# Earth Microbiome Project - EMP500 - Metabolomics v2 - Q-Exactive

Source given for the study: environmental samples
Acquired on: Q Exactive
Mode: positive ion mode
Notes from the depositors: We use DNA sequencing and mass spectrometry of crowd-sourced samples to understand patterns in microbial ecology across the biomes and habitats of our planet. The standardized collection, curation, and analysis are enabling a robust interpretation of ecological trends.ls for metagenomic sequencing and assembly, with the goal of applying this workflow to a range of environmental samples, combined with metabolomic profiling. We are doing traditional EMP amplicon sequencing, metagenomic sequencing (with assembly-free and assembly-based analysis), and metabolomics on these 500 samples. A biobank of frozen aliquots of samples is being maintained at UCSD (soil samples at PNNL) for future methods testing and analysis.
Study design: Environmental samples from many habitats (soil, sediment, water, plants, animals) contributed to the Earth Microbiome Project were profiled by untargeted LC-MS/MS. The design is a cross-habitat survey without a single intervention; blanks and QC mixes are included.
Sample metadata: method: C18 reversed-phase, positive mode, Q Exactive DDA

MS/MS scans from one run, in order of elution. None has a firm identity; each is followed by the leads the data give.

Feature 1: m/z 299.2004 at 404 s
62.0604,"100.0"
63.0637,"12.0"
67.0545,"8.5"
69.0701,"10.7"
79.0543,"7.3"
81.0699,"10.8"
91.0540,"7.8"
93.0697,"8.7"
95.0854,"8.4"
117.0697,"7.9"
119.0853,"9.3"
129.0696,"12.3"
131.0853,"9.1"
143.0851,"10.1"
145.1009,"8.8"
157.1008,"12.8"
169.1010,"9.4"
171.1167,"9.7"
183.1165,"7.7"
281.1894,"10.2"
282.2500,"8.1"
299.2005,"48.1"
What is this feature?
The ion is C20H27O2+.

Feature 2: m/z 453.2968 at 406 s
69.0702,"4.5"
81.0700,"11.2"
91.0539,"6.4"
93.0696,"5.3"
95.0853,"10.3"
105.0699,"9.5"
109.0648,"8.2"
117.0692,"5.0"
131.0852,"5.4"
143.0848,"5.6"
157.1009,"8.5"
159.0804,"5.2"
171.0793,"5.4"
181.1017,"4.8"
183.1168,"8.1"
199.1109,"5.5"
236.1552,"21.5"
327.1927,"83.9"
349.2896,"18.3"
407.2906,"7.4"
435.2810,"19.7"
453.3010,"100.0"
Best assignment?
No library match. Ranked ion formulas (unconfirmed): C27H42NaO4+ (86% of fragment height). Fragments with one fitting formula: 157.1009 C12H13+, 143.0848 C11H11+, 117.0692 C9H9+, 109.0648 C7H9O+, 105.0699 C8H9+, 95.0853 C7H11+, 93.0696 C7H9+, 91.0539 C7H7+, 81.0700 C6H9+, 69.0702 C5H9+.

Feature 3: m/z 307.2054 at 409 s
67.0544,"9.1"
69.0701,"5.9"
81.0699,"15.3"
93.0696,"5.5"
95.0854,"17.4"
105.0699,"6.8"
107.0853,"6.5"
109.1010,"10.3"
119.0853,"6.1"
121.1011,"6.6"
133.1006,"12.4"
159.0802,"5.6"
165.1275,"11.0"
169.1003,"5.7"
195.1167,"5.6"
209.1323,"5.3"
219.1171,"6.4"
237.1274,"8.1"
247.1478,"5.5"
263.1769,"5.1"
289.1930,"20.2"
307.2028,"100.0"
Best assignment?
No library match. No formula scored well. Fragments with one fitting formula: 133.1006 C10H13+, 121.1011 C9H13+, 119.0853 C9H11+, 109.1010 C8H13+, 107.0853 C8H11+, 105.0699 C8H9+, 95.0854 C7H11+, 93.0696 C7H9+, 81.0699 C6H9+, 69.0701 C5H9+, 67.0544 C5H7+.

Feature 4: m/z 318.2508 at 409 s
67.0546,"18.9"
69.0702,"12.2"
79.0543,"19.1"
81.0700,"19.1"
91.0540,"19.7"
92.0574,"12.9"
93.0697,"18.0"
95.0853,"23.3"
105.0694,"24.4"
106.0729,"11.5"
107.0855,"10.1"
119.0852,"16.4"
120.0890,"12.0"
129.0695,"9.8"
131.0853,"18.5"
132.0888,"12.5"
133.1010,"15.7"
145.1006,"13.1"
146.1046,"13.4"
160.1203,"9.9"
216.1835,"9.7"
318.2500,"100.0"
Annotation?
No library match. No formula scored well. Fragments with one fitting formula: 107.0855 C8H11+, 105.0694 C8H9+, 95.0853 C7H11+, 93.0697 C7H9+, 91.0540 C7H7+, 81.0700 C6H9+, 79.0543 C6H7+, 69.0702 C5H9+, 67.0546 C5H7+. Often a marker: 91.0540 (benzyl or tropylium); isomers are possible.

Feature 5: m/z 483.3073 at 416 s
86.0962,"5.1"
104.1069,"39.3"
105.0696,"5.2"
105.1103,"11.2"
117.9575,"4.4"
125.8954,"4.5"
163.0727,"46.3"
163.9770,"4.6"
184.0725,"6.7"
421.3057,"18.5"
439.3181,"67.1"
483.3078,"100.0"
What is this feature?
C28H44NaO5+; most likely C28H44O5 as [M+Na]+. No structure assigned. Confidence 0.87.
Peak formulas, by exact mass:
483.3078 C28H44NaO5+ precursor
439.3181 C27H44NaO3+ (loss of CO2)
163.0727 C8H12NaO2+
105.0696 C8H9+

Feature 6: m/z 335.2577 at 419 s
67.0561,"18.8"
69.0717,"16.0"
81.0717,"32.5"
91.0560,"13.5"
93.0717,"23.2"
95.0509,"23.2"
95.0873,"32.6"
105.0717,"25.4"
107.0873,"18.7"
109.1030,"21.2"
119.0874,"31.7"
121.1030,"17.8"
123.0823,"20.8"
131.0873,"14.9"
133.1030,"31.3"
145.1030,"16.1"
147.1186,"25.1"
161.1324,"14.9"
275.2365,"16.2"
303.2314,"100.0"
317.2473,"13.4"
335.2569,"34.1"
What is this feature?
The ion is C21H35O3+. A better scan would help confirm this. Some main peaks are unassigned, so the spectrum may be mixed.

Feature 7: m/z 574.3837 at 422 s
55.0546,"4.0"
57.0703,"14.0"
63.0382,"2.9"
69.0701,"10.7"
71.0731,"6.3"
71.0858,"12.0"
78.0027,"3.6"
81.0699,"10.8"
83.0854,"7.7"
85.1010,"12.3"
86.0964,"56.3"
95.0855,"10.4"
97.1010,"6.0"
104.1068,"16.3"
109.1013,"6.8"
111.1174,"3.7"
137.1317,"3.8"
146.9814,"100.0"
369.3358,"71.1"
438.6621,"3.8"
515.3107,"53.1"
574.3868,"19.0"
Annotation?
C28H58NNaO7P+; most likely C28H58NO7P as [M+Na]+. No structure assigned. Class: Glycerophospholipids. Confidence 0.84.
Peak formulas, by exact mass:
574.3868 C28H58NNaO7P+ precursor
515.3107 C25H49NaO7P+ (loss of C3H9N)
369.3358 C23H45O3+
146.9814 C2H5NaO4P+
109.1013 C8H13+
104.1068 C5H14NO+
97.1010 C7H13+
95.0855 C7H11+
86.0964 C5H12N+
85.1010 C6H13+
83.0854 C6H11+
81.0699 C6H9+
71.0858 C5H11+
69.0701 C5H9+
57.0703 C4H9+
Structure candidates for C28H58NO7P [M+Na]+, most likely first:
CC(C)CCCCCCCCCCCCCC(C)CC(=O)OCC(O)COP(=O)([O-])OCC[N+](C)(C)C (25%)
CCCCCCCCCCCCCCCCOC(C)(C)C(COP(=O)([O-])OCC[N+](C)(C)C)OC(C)=O (8%)
none of these (67%)

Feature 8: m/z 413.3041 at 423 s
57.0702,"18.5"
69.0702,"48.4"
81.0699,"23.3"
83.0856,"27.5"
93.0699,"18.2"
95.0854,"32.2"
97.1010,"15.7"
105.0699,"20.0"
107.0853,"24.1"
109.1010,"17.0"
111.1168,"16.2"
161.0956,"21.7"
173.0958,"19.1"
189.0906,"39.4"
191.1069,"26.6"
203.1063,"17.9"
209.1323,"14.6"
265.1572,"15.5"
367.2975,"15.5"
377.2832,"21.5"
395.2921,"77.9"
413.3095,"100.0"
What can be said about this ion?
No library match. No formula scored well. Neutral losses: 2 H2O to 377.2832, CH2O2 to 367.2975. Fragments with one fitting formula: 111.1168 C8H15+, 109.1010 C8H13+, 107.0853 C8H11+, 105.0699 C8H9+, 97.1010 C7H13+, 95.0854 C7H11+, 93.0699 C7H9+, 83.0856 C6H11+, 81.0699 C6H9+, 69.0702 C5H9+, 57.0702 C4H9+.

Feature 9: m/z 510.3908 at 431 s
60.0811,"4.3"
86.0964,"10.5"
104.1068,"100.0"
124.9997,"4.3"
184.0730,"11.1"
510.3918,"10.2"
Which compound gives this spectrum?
C26H57NO6P+; most likely C26H56NO6P as [M+H]+. No structure assigned. Confidence 0.91.
Peak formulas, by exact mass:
510.3918 C26H57NO6P+ precursor
184.0730 C5H15NO4P+
124.9997 C2H6O4P+
104.1068 C5H14NO+
86.0964 C5H12N+
60.0811 C3H10N+

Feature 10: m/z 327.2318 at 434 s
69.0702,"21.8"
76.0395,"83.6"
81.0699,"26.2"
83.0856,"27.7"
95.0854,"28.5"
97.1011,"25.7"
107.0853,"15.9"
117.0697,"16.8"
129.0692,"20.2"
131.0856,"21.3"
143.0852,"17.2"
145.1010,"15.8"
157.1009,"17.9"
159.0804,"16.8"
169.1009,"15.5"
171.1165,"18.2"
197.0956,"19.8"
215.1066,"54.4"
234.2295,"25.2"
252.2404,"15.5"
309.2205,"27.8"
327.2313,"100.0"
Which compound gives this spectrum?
Best ion formula, uncertain: C22H31O2+. Confidence 0.79.
Peak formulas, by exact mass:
327.2313 C22H31O2+ precursor
309.2205 C22H29O+ (loss of H2O)
215.1066 C14H15O2+
197.0956 C14H13O+
171.1165 C13H15+
169.1009 C13H13+
159.0804 C11H11O+
157.1009 C12H13+
145.1010 C11H13+
143.0852 C11H11+
129.0692 C10H9+
117.0697 C9H9+
107.0853 C8H11+
97.1011 C7H13+
95.0854 C7H11+
83.0856 C6H11+
81.0699 C6H9+
69.0702 C5H9+

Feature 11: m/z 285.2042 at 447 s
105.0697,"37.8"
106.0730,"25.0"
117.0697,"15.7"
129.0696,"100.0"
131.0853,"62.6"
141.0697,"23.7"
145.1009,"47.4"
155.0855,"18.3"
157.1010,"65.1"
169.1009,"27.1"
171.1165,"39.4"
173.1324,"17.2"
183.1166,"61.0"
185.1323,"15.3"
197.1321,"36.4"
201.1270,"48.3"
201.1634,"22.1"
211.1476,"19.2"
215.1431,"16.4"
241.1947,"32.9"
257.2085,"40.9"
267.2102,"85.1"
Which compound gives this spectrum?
Best ion formula, uncertain: C19H26NO+. The selected precursor is its M+1 isotope peak. Confidence 0.85.

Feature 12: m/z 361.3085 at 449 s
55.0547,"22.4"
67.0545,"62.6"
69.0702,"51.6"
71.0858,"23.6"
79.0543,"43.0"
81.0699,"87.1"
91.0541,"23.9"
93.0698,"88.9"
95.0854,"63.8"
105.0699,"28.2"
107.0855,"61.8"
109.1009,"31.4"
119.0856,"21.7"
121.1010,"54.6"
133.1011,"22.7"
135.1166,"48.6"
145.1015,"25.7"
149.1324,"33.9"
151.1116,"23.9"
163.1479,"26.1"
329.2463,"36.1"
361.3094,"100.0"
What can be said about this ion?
Probably FA 24:4, C24H40O2, as [M+H]+. Confidence 0.82.
Peak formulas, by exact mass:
361.3094 C24H41O2+ precursor
163.1479 C12H19+
151.1116 C10H15O+
149.1324 C11H17+
145.1015 C11H13+
135.1166 C10H15+
133.1011 C10H13+
121.1010 C9H13+
119.0856 C9H11+
109.1009 C8H13+
107.0855 C8H11+
105.0699 C8H9+
95.0854 C7H11+
93.0698 C7H9+
91.0541 C7H7+
81.0699 C6H9+
79.0543 C6H7+
71.0858 C5H11+
69.0702 C5H9+
67.0545 C5H7+
55.0547 C4H7+

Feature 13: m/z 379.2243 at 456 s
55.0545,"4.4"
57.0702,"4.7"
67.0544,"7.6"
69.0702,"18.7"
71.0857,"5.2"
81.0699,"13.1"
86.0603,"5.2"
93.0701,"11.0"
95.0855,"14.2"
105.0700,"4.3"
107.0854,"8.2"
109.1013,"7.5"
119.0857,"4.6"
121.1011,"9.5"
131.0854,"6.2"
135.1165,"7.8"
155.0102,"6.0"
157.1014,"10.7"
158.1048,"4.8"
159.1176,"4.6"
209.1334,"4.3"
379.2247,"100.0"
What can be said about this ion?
Best ion formula, uncertain: C23H32NaO3+. Another ion of the same compound would help confirm this. Confidence 0.79.
Peak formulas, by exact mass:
379.2247 C23H32NaO3+ precursor
159.1176 C12H15+
157.1014 C12H13+
135.1165 C10H15+
121.1011 C9H13+
119.0857 C9H11+
109.1013 C8H13+
107.0854 C8H11+
105.0700 C8H9+
95.0855 C7H11+
93.0701 C7H9+
81.0699 C6H9+
71.0857 C5H11+
69.0702 C5H9+
67.0544 C5H7+
57.0702 C4H9+
55.0545 C4H7+

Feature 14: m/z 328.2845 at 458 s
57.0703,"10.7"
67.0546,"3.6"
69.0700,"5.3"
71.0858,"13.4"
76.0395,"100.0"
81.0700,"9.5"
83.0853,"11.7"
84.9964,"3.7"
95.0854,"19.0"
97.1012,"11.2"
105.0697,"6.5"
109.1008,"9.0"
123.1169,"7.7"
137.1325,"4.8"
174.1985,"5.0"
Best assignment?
C19H38NO3+; most likely C19H37NO3 as [M+H]+. No structure assigned. Confidence 0.99.
Peak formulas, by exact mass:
137.1325 C10H17+
123.1169 C9H15+
109.1008 C8H13+
105.0697 C8H9+
97.1012 C7H13+
95.0854 C7H11+
83.0853 C6H11+
81.0700 C6H9+
76.0395 C2H6NO2+
71.0858 C5H11+
69.0700 C5H9+
57.0703 C4H9+
Structure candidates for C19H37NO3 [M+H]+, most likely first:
Margaroylglycine, CCCCCCCCCCCCCCCCC(=O)NCC(=O)O (21%)
none of these (79%)

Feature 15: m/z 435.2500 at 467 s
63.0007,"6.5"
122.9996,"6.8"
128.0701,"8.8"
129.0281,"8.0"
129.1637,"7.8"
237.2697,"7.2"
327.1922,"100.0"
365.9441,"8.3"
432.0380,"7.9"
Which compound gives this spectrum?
Best ion formula, uncertain: C26H36NaO4+. Another ion of the same compound would help confirm this. Confidence 0.81.
Peak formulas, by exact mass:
327.1922 C19H28NaO3+
129.1637 C9H21+

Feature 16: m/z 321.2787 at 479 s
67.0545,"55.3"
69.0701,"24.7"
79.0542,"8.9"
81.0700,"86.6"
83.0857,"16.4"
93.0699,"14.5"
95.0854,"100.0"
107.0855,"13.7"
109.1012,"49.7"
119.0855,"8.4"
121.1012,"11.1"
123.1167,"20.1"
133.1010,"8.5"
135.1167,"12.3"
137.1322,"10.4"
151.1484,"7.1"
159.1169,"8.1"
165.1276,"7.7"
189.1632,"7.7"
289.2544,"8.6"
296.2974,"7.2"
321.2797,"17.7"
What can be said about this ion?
Tentatively the lipid FA 20:2;O methyl ester (C21H38O3, [M+H-H2O]+). Confidence 0.83.
Peak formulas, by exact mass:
321.2797 C21H37O2+ precursor
189.1632 C14H21+
165.1276 C11H17O+
159.1169 C12H15+
151.1484 C11H19+
137.1322 C10H17+
135.1167 C10H15+
133.1010 C10H13+
123.1167 C9H15+
121.1012 C9H13+
119.0855 C9H11+
109.1012 C8H13+
107.0855 C8H11+
95.0854 C7H11+
93.0699 C7H9+
83.0857 C6H11+
81.0700 C6H9+
79.0542 C6H7+
69.0701 C5H9+
67.0545 C5H7+

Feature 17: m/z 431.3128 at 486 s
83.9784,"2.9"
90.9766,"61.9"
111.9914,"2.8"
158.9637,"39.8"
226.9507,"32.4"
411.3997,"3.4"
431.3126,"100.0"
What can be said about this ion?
Best ion formula, uncertain: C25H44NaO4+. Another ion of the same compound would help confirm this. Some main peaks are unassigned, so the spectrum may be mixed.

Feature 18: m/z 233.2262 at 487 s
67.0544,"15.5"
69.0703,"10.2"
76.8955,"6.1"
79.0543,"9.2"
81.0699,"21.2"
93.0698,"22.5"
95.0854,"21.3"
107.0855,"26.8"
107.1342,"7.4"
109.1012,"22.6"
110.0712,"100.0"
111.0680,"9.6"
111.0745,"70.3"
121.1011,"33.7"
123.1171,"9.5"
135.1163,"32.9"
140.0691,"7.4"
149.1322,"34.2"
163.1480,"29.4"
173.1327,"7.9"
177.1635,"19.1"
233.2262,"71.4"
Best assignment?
The ion is C17H29+. Confidence 1.00.
Peak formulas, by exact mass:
233.2262 C17H29+ precursor
177.1635 C13H21+ (loss of C4H8)
163.1480 C12H19+ (loss of C5H10)
149.1322 C11H17+ (loss of C6H12)
135.1163 C10H15+ (loss of C7H14)
123.1171 C9H15+
121.1011 C9H13+
109.1012 C8H13+
107.0855 C8H11+
95.0854 C7H11+
93.0698 C7H9+
81.0699 C6H9+
79.0543 C6H7+
69.0703 C5H9+
67.0544 C5H7+

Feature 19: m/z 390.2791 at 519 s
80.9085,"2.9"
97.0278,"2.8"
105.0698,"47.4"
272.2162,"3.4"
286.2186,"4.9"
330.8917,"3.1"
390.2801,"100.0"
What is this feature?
Best ion formula, uncertain: C27H36NO+. Another ion of the same compound would help confirm this. Confidence 0.58.
Peak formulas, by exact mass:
390.2801 C27H36NO+ precursor
105.0698 C8H9+

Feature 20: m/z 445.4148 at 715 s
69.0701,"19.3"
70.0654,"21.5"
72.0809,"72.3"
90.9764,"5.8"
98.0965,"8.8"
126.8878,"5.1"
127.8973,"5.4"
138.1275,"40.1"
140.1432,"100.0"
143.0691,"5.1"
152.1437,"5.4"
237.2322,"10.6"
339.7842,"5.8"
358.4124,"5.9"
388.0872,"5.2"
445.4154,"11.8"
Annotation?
[M+H]+ of C29H52N2O; best candidate, uncertain: CC(C)=CCNCCCCN(CC=C(C)C)CC1C(C)=CCC2C(C)(C)C(O)CCC12C. Confidence 0.56.
Peak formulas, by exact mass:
445.4154 C29H53N2O+ precursor
237.2322 C15H29N2+
152.1437 C10H18N+
140.1432 C9H18N+
138.1275 C9H16N+
98.0965 C6H12N+
72.0809 C4H10N+
70.0654 C4H8N+
69.0701 C5H9+
Structure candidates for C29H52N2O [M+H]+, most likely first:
CC(C)=CCNCCCCN(CC=C(C)C)CC1C(C)=CCC2C(C)(C)C(O)CCC12C (56%)
none of these (44%)
